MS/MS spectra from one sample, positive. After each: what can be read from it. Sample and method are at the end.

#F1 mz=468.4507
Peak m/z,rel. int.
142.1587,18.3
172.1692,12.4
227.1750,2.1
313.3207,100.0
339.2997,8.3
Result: Ion formula probably C28H58N3O2+. Class: Carboxylic acids and derivatives. tR 31.8 min.
Assigned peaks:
- m/z 142.1587 C9H20N+
- m/z 172.1692 C10H22NO+
- m/z 313.3207 C19H41N2O+
- m/z 339.2997 C20H39N2O2+

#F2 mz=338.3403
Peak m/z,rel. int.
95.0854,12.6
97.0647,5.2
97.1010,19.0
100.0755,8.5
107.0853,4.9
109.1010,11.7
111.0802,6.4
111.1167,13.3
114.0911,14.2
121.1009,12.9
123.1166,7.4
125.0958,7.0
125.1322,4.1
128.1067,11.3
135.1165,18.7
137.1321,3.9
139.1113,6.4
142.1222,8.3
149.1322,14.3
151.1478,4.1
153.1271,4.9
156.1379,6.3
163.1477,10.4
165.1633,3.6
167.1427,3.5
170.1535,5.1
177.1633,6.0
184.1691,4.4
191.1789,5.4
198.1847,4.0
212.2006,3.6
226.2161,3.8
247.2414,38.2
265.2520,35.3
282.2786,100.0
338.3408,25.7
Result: C22H44NO+; most likely C22H43NO as [M+H]+. No structure assigned. tR 32.3 min.
Assigned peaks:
- m/z 95.0854 C7H11+
- m/z 97.0647 C6H9O+
- m/z 97.1010 C7H13+
- m/z 100.0755 C5H10NO+
- m/z 107.0853 C8H11+
- m/z 109.1010 C8H13+
- m/z 111.0802 C7H11O+
- m/z 111.1167 C8H15+
- m/z 114.0911 C6H12NO+
- m/z 121.1009 C9H13+
- m/z 123.1166 C9H15+
- m/z 125.0958 C8H13O+
- m/z 125.1322 C9H17+
- m/z 128.1067 C7H14NO+
- m/z 135.1165 C10H15+
- m/z 139.1113 C9H15O+
- m/z 142.1222 C8H16NO+
- m/z 149.1322 C11H17+
- m/z 151.1478 C11H19+
- m/z 153.1271 C10H17O+
- m/z 156.1379 C9H18NO+
- m/z 163.1477 C12H19+
- m/z 170.1535 C10H20NO+
- m/z 177.1633 C13H21+
- m/z 184.1691 C11H22NO+
- m/z 265.2520 C18H33O+ (C4H11N lost)
- m/z 282.2786 C18H36NO+ (C4H8 lost)
- m/z 338.3408 precursor
Chance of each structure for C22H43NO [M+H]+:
- N-tert-butyloctadec-9-enamide, CCCCCCCCC=CCCCCCCCC(=O)NC(C)(C)C, p=12%
- not listed, p=88%

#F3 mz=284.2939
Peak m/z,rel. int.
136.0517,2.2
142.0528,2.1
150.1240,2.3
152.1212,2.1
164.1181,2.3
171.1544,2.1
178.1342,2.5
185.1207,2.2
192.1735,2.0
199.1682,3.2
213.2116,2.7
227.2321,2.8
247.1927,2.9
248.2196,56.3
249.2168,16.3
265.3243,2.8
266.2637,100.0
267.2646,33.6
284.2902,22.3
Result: Ion formula probably C18H38NO+. Some main peaks are unassigned, so the spectrum may be mixed. tR 31.6 min.

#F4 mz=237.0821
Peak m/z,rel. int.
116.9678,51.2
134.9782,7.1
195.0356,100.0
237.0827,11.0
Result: Likely calcium adduct ion: CaC8H21O3S+. tR 31.9 min.

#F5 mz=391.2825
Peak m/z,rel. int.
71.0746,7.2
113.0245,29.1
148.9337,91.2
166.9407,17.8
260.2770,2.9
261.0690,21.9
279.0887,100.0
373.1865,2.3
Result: Ion formula probably C24H39O4+. This scan alone may not settle the call. Some main peaks are unassigned, so the spectrum may be mixed. tR 32.1 min.

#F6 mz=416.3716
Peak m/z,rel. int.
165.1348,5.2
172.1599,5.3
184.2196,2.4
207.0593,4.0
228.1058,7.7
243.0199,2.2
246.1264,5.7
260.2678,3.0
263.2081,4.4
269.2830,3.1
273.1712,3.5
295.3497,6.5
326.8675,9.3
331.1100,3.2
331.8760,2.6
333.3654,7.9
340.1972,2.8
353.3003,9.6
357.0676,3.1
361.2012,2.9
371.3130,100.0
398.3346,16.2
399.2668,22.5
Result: Ion formula probably C24H50NO4+. Class: Fatty Acyls. tR 32.2 min.
Assigned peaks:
- m/z 371.3130 C22H43O4+ (C2H7N lost)
Chance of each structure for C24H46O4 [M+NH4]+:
- Dilauroyl peroxide, CCCCCCCCCCCC(=O)OOC(=O)CCCCCCCCCCC, p=21%
- Diethyl Icosanedioate, CCOC(=O)CCCCCCCCCCCCCCCCCCC(=O)OCC, p=4%
- not listed, p=75%

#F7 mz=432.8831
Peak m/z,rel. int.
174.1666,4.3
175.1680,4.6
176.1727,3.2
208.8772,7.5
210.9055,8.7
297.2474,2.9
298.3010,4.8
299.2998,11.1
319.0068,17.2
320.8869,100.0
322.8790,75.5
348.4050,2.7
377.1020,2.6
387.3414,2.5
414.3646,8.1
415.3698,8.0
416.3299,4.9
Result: Likely inorganic or metal-containing ion. This scan alone may not settle the call. tR 32.1 min.

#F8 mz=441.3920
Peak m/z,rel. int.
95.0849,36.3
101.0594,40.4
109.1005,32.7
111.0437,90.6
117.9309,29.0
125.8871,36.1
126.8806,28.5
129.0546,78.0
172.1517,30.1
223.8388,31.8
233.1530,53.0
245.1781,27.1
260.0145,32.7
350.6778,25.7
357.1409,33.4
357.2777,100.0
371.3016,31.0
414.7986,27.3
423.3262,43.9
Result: Ion formula probably C27H53O4+. tR 31.8 min.

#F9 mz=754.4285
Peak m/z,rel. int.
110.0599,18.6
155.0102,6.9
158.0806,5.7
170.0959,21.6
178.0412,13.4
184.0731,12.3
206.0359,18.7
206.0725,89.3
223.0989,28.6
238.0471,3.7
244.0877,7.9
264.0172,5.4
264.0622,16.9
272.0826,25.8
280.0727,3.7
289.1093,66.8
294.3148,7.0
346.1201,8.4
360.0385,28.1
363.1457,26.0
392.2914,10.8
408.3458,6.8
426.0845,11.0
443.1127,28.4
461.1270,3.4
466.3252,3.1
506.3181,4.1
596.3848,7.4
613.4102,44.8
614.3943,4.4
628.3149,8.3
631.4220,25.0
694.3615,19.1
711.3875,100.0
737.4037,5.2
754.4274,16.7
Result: Mass differences fit C2H8NO4P to 613.4102. Small ions: 170.0959 C12H12N+, 110.0599 C6H8NO+. tR 32.1 min.

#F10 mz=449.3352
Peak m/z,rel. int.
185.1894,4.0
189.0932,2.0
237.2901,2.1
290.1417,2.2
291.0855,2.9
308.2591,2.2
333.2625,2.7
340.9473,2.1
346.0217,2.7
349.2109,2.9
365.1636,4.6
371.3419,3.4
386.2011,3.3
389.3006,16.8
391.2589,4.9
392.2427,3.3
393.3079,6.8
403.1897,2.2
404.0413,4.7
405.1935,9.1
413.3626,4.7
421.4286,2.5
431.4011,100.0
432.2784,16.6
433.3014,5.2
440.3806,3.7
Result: Ion formula probably C26H45N2O4+. This scan alone may not settle the call. Some main peaks are unassigned, so the spectrum may be mixed. tR 32.0 min.

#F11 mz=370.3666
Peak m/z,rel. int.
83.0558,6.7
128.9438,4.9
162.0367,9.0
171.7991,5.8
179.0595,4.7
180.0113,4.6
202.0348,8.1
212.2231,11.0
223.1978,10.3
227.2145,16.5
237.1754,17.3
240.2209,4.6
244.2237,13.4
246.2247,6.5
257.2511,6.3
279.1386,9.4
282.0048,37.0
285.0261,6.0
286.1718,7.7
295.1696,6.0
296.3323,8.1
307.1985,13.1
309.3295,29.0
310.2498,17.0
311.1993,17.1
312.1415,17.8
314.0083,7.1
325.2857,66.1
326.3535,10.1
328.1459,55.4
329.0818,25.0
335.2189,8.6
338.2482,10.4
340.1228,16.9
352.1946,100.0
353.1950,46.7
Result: Ion formula probably C23H48NO2+. Some main peaks are unassigned, so the spectrum may be mixed. tR 31.7 min.

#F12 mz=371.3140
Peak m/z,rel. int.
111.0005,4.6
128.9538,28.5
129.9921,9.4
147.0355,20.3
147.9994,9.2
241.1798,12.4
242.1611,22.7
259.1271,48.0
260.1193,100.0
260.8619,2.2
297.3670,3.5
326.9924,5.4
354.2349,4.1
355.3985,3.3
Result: The ion is C22H43O4+. This scan alone may not settle the call. Some main peaks are unassigned, so the spectrum may be mixed. tR 32.3 min.

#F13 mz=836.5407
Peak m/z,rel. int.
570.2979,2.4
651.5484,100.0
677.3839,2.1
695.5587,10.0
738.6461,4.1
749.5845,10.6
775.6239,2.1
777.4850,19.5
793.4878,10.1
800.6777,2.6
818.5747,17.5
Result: Tentatively the lipid PS 40:6 (C46H78NO10P, [M+H]+). This scan alone may not settle the call. tR 32.2 min.
Assigned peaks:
- m/z 651.5484 C40H76O4P+
- m/z 695.5587 C45H75O5+
- m/z 793.4878 C43H72NO10P+•

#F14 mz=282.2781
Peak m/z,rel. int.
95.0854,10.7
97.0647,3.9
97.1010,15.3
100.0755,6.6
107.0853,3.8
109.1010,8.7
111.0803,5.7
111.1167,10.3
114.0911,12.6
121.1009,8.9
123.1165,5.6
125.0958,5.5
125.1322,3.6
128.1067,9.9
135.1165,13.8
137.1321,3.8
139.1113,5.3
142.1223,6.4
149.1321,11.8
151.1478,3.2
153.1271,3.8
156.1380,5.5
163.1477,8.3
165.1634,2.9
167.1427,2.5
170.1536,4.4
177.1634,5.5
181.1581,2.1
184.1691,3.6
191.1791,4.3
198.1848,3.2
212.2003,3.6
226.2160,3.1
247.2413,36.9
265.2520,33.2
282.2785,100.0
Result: Tentatively the lipid FA 18:1 amide (C18H35NO, [M+H]+). tR 31.6 min.
Assigned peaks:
- m/z 95.0854 C7H11+
- m/z 97.0647 C6H9O+
- m/z 97.1010 C7H13+
- m/z 100.0755 C5H10NO+
- m/z 107.0853 C8H11+
- m/z 109.1010 C8H13+
- m/z 111.0803 C7H11O+
- m/z 111.1167 C8H15+
- m/z 114.0911 C6H12NO+
- m/z 121.1009 C9H13+
- m/z 123.1165 C9H15+
- m/z 125.0958 C8H13O+
- m/z 125.1322 C9H17+
- m/z 128.1067 C7H14NO+
- m/z 135.1165 C10H15+
- m/z 137.1321 C10H17+
- m/z 139.1113 C9H15O+
- m/z 142.1223 C8H16NO+
- m/z 149.1321 C11H17+
- m/z 151.1478 C11H19+
- m/z 153.1271 C10H17O+
- m/z 156.1380 C9H18NO+
- m/z 165.1634 C12H21+
- m/z 167.1427 C11H19O+
- m/z 170.1536 C10H20NO+
- m/z 181.1581 C12H21O+
- m/z 184.1691 C11H22NO+ (C7H14 lost)
- m/z 198.1848 C12H24NO+ (C6H12 lost)
- m/z 212.2003 C13H26NO+ (C5H10 lost)
- m/z 226.2160 C14H28NO+ (C4H8 lost)
- m/z 247.2413 C18H31+ (H2O + NH3 lost)
- m/z 265.2520 C18H33O+ (NH3 lost)
- m/z 282.2785 precursor

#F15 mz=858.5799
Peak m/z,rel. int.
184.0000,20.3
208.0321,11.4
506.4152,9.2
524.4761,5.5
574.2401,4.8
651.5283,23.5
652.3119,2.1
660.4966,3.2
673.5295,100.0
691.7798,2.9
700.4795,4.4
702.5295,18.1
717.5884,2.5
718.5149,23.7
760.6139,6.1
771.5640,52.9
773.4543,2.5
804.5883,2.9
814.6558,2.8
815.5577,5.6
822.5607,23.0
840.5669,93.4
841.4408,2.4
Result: Ion formula probably C46H85NO11P+. This scan alone may not settle the call. tR 32.0 min.
Assigned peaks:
- m/z 184.0000 C3H7NO6P+
- m/z 673.5295 C42H74O4P+
- m/z 822.5607 C46H81NO9P+ (2 H2O lost)

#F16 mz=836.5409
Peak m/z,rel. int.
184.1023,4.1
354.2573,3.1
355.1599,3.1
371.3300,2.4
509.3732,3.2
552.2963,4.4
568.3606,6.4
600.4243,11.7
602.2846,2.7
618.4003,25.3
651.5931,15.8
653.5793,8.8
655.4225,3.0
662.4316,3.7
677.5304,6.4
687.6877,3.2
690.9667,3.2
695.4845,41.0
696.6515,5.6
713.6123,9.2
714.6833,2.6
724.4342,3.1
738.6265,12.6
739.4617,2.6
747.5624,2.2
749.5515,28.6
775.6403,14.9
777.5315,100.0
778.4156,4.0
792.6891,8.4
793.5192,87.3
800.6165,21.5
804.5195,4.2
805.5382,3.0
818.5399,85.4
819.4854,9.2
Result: The ion is C46H79NO10P+. This scan alone may not settle the call. tR 31.1 min.

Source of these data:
Organism: Mus musculus
Mass spectrometer: LTQ Orbitrap Velos
Material: brain cortex
Time: 6 days
Strain: C57BL/6J
Extract: MPLEx chloroform/methanol, lipid phase
Treatment: wild-type West Nile virus
Method: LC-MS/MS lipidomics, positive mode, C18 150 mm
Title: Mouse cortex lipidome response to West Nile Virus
Keywords: omics, lipidomics, WNV
